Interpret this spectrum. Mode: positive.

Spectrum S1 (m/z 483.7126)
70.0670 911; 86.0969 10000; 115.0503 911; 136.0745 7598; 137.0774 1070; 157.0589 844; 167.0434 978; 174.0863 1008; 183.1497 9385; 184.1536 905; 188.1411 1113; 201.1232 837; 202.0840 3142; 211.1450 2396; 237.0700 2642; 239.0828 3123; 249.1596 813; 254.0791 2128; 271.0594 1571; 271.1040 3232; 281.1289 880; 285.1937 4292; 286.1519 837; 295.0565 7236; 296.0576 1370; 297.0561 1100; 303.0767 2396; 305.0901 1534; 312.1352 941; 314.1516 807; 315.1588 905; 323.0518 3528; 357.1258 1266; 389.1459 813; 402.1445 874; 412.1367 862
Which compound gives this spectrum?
Low-mass fragments fit 115.0503 C4H7N2O2+, 86.0969 C5H12N+. Observed at 227 s.

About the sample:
Source given for the study: food metagenome
Acquired on: maXis
Extract: ethanol
Material: food and beverage
Method: C18 RP-UHPLC, Bruker maXis Impact Q-TOF, positive mode LC-MS/MS
Title: Global Foodomics dataset 3500
